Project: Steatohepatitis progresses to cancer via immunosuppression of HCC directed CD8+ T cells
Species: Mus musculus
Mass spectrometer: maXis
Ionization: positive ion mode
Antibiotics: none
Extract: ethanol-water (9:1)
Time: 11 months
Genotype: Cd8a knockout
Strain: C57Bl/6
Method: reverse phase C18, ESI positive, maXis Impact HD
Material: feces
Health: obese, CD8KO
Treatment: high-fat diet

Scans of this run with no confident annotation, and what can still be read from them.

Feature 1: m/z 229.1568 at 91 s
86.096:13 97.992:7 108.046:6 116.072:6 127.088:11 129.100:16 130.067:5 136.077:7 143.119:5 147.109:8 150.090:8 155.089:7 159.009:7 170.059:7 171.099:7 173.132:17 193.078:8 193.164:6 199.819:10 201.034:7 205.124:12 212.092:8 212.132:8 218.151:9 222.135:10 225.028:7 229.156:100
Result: Composition C11H21N2O3+; not identified further. A better scan would help confirm this.

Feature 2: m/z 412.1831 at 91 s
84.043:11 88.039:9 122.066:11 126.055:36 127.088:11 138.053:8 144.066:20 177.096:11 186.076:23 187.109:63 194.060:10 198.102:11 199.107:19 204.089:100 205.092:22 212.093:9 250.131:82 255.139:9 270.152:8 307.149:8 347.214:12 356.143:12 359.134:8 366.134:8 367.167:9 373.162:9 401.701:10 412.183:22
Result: Likely formula C16H29NO11 ([M+H]+, ion C16H30NO11+). Class: Organooxygen compounds. (p = 0.84).
Ranked candidates for C16H29NO11 [M+H]+: CCOC1OC(CO)C(O)C(OC2OC(CO)C(O)C(O)C2NC(C)=O)C1O: 0.21; COC1OC(CO)C(O)C(OC)C1OC1OC(CO)C(O)C(O)C1NC(C)=O: 0.09; COOC1OC(OC2C(O)C(CO)OC(OC)C2NC(C)=O)C(O)C(O)C1C: 0.03; none of these: 0.67
Assigned peaks: 88.039 = C3H6NO2+; 126.055 = C6H8NO2+; 144.066 = C6H10NO3+; 186.076 = C8H12NO4+; 194.060 = C13H8NO+; 204.089 = C8H14NO5+; 212.093 = C10H14NO4+; 250.131 = C10H20NO6+ loss of C6H10O5; 359.134 = C16H23O9+ loss of 2 H2O + NH3; 412.183 = precursor

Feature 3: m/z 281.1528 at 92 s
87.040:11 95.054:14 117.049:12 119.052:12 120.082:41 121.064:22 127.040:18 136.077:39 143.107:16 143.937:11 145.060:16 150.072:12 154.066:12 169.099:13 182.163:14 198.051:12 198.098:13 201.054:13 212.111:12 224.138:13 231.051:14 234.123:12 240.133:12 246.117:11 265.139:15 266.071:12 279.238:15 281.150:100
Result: Ion formula probably C14H21N2O4+. A better scan would help confirm this.

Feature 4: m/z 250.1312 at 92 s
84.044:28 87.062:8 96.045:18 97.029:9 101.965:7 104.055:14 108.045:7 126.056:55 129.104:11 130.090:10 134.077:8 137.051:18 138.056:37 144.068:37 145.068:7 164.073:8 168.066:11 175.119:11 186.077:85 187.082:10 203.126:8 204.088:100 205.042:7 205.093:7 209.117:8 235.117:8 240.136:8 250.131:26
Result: Tentatively CCOC1OC(CO)C(O)C(O)C1NC(C)=O (C10H19NO6, [M+H]+). Class: Organooxygen compounds. (p = 0.58).
Ranked candidates for C10H19NO6 [M+H]+: CCOC1OC(CO)C(O)C(O)C1NC(C)=O: 0.58; none of these: 0.42
Assigned peaks: 84.044 = C4H6NO+ loss of C6H14O5; 96.045 = C5H6NO+ loss of C5H14O5; 97.029 = C5H5O2+ loss of C5H15NO4; 108.045 = C6H6NO+ loss of C4H14O5; 126.056 = C6H8NO2+ loss of C4H12O4; 138.056 = C7H8NO2+ loss of C3H12O4; 144.068 = C6H10NO3+ loss of C4H10O3; 168.066 = C8H10NO3+ loss of C2H10O3; 186.077 = C8H12NO4+ loss of C2H8O2; 204.088 = C8H14NO5+ loss of C2H6O; 250.131 = precursor

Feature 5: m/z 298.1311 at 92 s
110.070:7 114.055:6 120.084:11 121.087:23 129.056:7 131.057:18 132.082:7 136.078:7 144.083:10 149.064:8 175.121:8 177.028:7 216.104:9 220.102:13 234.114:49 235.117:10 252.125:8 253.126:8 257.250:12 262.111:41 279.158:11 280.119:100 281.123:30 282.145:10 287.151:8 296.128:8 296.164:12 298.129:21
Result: Likely formula C14H19NO6 ([M+H]+, ion C14H20NO6+). A better scan would help confirm this. (p = 0.92).
Ranked candidates for C14H19NO6 [M+H]+: O=C(O)C(Cc1ccccc1)NCC1(O)OCC(O)C1O: 0.20; O=C(O)C(Cc1ccccc1)NCC(=O)C(O)C(O)CO: 0.09; none of these: 0.71
Assigned peaks: 114.055 = C5H8NO2+ loss of C9H12O4; 121.087 = C5H13O3+ loss of C9H7NO3; 129.056 = C6H9O3+ loss of C8H11NO3; 132.082 = C9H10N+ loss of C5H10O6; 144.083 = C10H10N+ loss of C4H10O6; 216.104 = C13H14NO2+ loss of CH6O4; 234.114 = C13H16NO3+ loss of CH2O2 + H2O; 252.125 = C13H18NO4+ loss of CH2O2; 262.111 = C14H16NO4+ loss of 2 H2O; 280.119 = C14H18NO5+ loss of H2O

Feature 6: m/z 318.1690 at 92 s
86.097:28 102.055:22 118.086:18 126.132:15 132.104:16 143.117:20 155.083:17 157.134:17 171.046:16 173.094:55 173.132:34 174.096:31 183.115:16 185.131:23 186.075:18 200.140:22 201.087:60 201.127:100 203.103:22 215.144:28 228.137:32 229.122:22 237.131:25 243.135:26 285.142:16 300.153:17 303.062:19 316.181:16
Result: Likely formula C13H23N3O6 ([M+H]+, ion C13H24N3O6+). A better scan would help confirm this. (p = 0.90).
Assigned peaks: 86.097 = C5H12N+; 102.055 = C4H8NO2+; 118.086 = C5H12NO2+; 132.104 = C6H14NO2+ loss of C7H10N2O4; 143.117 = C7H15N2O+ loss of C6H9NO5; 155.083 = C7H11N2O2+ loss of C6H13NO4; 157.134 = C8H17N2O+ loss of C5H7NO5; 173.094 = C7H13N2O3+ loss of C6H11NO3; 183.115 = C9H15N2O2+ loss of C4H9NO4; 200.140 = C9H18N3O2+ loss of C4H6O4; 201.087 = C8H13N2O4+ loss of C5H11NO2; 203.103 = C8H15N2O4+ loss of C5H9NO2; 243.135 = C11H19N2O4+ loss of C2H5NO2

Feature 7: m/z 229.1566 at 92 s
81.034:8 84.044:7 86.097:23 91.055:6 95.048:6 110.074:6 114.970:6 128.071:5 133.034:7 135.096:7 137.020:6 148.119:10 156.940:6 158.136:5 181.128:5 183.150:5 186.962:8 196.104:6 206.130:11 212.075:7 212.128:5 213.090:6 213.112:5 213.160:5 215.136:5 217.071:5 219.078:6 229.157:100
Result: Composition C11H21N2O3+; not identified further. A better scan would help confirm this.

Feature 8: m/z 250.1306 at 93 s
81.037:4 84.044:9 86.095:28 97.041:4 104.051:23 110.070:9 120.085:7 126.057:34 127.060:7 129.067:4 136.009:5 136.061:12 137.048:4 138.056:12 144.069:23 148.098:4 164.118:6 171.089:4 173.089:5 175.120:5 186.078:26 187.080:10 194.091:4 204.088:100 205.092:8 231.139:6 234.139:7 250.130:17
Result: Ion formula probably C10H20NO6+. A better scan would help confirm this. (p = 0.89).
Ranked candidates for C10H19NO6 [M+H]+: CCOC1OC(CO)C(O)C(O)C1NC(C)=O: 0.25; COC1OC(CO)C(O)C(OC)C1NC(C)=O: 0.11; none of these: 0.64
Assigned peaks: 84.044 = C4H6NO+ loss of C6H14O5; 104.051 = C7H6N+ loss of C3H14O6; 126.057 = C6H8NO2+ loss of C4H12O4; 136.061 = C4H10NO4+ loss of C6H10O2; 138.056 = C7H8NO2+ loss of C3H12O4; 186.078 = C8H12NO4+ loss of C2H8O2; 204.088 = C8H14NO5+ loss of C2H6O; 250.130 = precursor

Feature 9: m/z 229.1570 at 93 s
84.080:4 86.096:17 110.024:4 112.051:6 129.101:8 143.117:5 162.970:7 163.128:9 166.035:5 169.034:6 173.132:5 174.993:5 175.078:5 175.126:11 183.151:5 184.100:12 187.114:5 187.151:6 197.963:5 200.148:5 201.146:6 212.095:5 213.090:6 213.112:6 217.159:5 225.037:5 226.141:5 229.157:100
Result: Ion formula probably C11H21N2O3+. A better scan would help confirm this.

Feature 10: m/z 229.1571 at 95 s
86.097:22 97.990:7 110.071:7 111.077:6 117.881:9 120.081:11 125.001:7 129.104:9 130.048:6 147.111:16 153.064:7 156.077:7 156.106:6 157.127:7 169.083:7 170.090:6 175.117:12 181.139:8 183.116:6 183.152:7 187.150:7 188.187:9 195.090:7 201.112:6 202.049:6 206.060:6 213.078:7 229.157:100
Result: Composition C11H21N2O3+; not identified further. A better scan would help confirm this.

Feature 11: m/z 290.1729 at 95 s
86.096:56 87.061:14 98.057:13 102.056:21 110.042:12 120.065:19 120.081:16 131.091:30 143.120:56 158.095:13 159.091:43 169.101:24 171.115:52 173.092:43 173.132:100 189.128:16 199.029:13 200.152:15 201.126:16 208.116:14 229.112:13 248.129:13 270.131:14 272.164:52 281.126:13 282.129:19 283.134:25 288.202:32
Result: Composition C12H24N3O5+; not identified further. A better scan would help confirm this.

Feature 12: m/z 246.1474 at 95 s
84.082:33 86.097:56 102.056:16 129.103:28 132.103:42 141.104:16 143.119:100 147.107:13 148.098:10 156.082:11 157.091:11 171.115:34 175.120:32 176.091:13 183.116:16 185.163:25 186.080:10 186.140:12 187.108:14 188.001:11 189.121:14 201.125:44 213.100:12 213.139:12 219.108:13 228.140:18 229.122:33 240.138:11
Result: Likely formula C10H19N3O4 ([M+H]+, ion C10H20N3O4+). A better scan would help confirm this. (p = 0.76).
Ranked candidates for C10H19N3O4 [M+H]+: Gly-Leu-Gly, CC(C)CC(NC(=O)CN)C(=O)NCC(=O)O: 0.23; Gly-Gly-Ile, CCC(C)C(NC(=O)CNC(=O)CN)C(=O)O: 0.05; Asparaginyl-Isoleucine, CCC(C)C(NC(=O)C(N)CC(N)=O)C(=O)O: 0.05; none of these: 0.67
Assigned peaks: 84.082 = C5H10N+ loss of C5H10N2O4; 86.097 = C5H12N+ loss of C5H8N2O4; 102.056 = C4H8NO2+ loss of C6H12N2O2; 129.103 = C6H13N2O+ loss of C4H7NO3; 132.103 = C6H14NO2+ loss of C4H6N2O2; 143.119 = C7H15N2O+ loss of C3H5NO3; 148.098 = C6H14NO3+ loss of C4H6N2O; 171.115 = C8H15N2O2+ loss of C2H5NO2; 187.108 = C8H15N2O3+ loss of C2H5NO; 201.125 = C9H17N2O3+ loss of CH3NO

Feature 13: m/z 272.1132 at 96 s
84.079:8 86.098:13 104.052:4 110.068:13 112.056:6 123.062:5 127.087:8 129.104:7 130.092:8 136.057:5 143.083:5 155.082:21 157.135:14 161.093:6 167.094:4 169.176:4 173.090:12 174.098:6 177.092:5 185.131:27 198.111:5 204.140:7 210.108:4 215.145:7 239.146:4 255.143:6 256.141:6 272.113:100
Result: Ion formula probably C10H19NNaO6+. Another ion of the same compound would help confirm this.

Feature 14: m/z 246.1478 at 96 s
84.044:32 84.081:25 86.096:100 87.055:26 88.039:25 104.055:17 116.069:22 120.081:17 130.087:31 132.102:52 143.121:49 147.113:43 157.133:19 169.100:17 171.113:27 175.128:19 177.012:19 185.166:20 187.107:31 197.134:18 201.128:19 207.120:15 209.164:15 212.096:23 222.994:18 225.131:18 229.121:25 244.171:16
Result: Neutral losses: NH3 to 229.121, CH3NO to 201.128. Low-mass fragments fit 88.039 C3H6NO2+, 86.096 C5H12N+, 84.081 C5H10N+. Commonly read as 86.096 (leucine or isoleucine immonium), 84.081 (lysine or pipecolate immonium), though other structures fit.

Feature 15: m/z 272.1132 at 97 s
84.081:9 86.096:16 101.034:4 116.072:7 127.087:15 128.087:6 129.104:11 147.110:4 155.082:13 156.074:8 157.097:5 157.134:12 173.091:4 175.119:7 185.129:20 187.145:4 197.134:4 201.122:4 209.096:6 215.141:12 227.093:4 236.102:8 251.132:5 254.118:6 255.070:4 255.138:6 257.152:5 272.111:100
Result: Ion formula probably C10H19NNaO6+. Another ion of the same compound would help confirm this.

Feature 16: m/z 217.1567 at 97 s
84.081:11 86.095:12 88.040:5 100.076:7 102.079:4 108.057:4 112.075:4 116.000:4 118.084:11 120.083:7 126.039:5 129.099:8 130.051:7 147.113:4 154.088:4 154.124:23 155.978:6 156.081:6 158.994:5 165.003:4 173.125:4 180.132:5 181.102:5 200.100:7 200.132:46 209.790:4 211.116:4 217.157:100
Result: Composition C10H21N2O3+; not identified further. A better scan would help confirm this.

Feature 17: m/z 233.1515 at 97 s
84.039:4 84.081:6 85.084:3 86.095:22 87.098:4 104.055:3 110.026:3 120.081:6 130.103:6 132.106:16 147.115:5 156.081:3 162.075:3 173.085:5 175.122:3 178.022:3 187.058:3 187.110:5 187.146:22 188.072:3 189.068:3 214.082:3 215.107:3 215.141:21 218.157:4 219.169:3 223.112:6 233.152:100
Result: Composition C10H21N2O4+; not identified further. A better scan would help confirm this.

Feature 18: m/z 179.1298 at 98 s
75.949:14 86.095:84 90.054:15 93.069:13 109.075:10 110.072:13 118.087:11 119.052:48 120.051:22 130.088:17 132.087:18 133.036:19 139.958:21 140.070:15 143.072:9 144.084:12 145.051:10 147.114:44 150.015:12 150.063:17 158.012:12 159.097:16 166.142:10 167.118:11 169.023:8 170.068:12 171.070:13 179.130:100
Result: Unassigned.

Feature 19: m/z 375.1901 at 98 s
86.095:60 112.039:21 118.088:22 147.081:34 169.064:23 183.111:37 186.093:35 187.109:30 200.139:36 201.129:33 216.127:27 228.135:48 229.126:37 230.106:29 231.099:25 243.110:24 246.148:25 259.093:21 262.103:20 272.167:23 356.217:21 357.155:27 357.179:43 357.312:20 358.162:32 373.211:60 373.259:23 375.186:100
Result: Likely formula C15H26N4O7 ([M+H]+, ion C15H27N4O7+). A better scan would help confirm this. (p = 0.77).
Assigned peaks: 112.039 = C5H6NO2+; 118.088 = C5H12NO2+; 147.081 = C10H11O+; 183.111 = C4H15N4O4+ loss of C11H12O3; 186.093 = C12H12NO+ loss of C3H15N3O6; 187.109 = C8H15N2O3+ loss of C7H12N2O4; 200.139 = C9H18N3O2+ loss of C6H9NO5; 228.135 = C10H18N3O3+ loss of C5H9NO4; 231.099 = C9H15N2O5+ loss of C6H12N2O2; 243.110 = C9H15N4O4+ loss of C6H12O3; 259.093 = C10H15N2O6+ loss of C5H12N2O; 262.103 = C9H16N3O6+ loss of C6H11NO; 357.179 = C15H25N4O6+ loss of H2O; 358.162 = C15H24N3O7+ loss of NH3; 375.186 = precursor
